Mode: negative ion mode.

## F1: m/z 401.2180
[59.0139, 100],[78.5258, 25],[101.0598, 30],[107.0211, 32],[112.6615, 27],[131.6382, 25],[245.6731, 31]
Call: Best ion formula, uncertain: C20H33O8-. Some main peaks are unassigned, so the spectrum may be mixed. The spectrum may be mixed. Eluted at 0.7 min. Collision energy 30.

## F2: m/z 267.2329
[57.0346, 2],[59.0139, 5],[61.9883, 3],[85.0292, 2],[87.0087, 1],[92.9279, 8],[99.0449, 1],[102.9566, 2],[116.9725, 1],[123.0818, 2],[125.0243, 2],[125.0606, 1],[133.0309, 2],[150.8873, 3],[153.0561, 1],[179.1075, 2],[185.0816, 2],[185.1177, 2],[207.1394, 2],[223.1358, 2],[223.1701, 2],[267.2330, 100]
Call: Best ion formula, uncertain: C17H31O2-. The spectrum may be mixed. Eluted at 0.7 min. Collision energy 30.

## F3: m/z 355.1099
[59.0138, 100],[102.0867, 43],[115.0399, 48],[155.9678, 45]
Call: Ion C13H24ClN2O5S-, likely [M+Cl]- of C13H24N2O5S; structure open. Likely class: Carboxylic acids and derivatives. Another ion of the same compound would help confirm this. (p = 0.87) The spectrum may be mixed. Eluted at 0.7 min. Collision energy 30.
Peak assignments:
- 155.9678 C6H3ClNS-
- 115.0399 C5H7O3-
- 59.0138 C2H3O2-

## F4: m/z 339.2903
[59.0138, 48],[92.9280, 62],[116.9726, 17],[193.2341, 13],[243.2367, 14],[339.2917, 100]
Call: Best ion formula, uncertain: C21H39O3-. A better scan would help confirm this. The spectrum may be mixed. Eluted at 0.7 min. Collision energy 30.

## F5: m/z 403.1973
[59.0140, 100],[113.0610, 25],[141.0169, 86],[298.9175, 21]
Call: Ion formula C19H31O9-; adduct and structure open. A better scan would help confirm this. (p = 0.97) The spectrum may be mixed. Eluted at 0.7 min. Collision energy 30.
Peak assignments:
- 113.0610 C6H9O2-
- 59.0140 C2H3O2-

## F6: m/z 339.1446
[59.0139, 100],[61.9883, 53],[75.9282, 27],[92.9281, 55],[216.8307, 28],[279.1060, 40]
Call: Best ion formula, uncertain: C17H23O7-. A better scan would help confirm this. The spectrum may be mixed. Eluted at 0.7 min. Collision energy 30.

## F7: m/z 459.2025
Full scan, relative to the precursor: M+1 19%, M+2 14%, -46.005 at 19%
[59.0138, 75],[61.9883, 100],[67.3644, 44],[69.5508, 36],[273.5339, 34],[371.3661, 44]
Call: Best ion formula, uncertain: C25H31O8-. A better scan would help confirm this. Some main peaks are unassigned, so the spectrum may be mixed. Eluted at 0.7 min. Collision energy 30.

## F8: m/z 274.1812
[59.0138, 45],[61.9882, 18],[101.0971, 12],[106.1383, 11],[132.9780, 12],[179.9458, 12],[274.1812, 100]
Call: Best ion formula, uncertain: C17H24NO2-. A better scan would help confirm this. (p = 0.71) The spectrum may be mixed. Eluted at 0.7 min. Collision energy 30.
Peak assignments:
- 274.1812 C17H24NO2- (precursor)
- 101.0971 C6H13O-
- 59.0138 C2H3O2-

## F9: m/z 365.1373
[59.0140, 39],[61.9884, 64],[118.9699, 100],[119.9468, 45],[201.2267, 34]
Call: Best ion formula, uncertain: C14H25N2O7S-. Another ion of the same compound would help confirm this. Some main peaks are unassigned, so the spectrum may be mixed. The spectrum may be mixed. Eluted at 0.7 min. Collision energy 30.

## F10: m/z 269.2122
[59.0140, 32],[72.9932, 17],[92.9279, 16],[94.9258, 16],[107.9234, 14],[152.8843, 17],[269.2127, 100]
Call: Best ion formula, uncertain: C16H29O3-. A better scan would help confirm this. The spectrum may be mixed. Eluted at 0.7 min. Collision energy 30.

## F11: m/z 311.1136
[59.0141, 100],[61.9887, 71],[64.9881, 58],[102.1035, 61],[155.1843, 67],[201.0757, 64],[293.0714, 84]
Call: Best ion formula, uncertain: C15H19O7-. Another ion of the same compound would help confirm this. The spectrum may be mixed. Eluted at 0.7 min. Collision energy 30.

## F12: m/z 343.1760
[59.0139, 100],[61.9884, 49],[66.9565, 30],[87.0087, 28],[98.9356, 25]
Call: Best ion formula, uncertain: C17H27O7-. (p = 0.85) The spectrum may be mixed. Eluted at 0.7 min. Collision energy 30.
Peak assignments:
- 87.0087 C3H3O3-
- 59.0139 C2H3O2-

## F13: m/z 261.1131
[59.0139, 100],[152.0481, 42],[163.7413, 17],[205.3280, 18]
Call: Ion C15H17O4-, likely [M-H]- of C15H18O4; structure open. (p = 0.75) The spectrum may be mixed. Eluted at 0.7 min. Collision energy 30.
Peak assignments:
- 152.0481 C8H8O3-•
- 59.0139 C2H3O2-

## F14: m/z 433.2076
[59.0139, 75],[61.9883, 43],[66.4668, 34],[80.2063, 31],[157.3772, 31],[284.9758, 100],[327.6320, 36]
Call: Best ion formula, uncertain: C20H33O10-. A better scan would help confirm this. Some main peaks are unassigned, so the spectrum may be mixed. The spectrum may be mixed. Eluted at 0.7 min. Collision energy 30.

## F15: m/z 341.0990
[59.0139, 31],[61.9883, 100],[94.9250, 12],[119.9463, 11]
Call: Best ion formula, uncertain: C14H17N2O8-. A better scan would help confirm this. (p = 0.84) The spectrum may be mixed. Eluted at 0.7 min. Collision energy 30.
Peak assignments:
- 59.0139 C2H3O2-

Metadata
Sample origin: Caenorhabditis elegans
MS platform: Thermo Orbitrap ID-X Tribrid
Method: negative mode lipidomics, C18
Medium: NGM plates with OP50, 51 mM NaCl
Genotype: osm-8(dr170) mutant
Material: whole worms (day 1 adults)
Time: day 1 adult
Run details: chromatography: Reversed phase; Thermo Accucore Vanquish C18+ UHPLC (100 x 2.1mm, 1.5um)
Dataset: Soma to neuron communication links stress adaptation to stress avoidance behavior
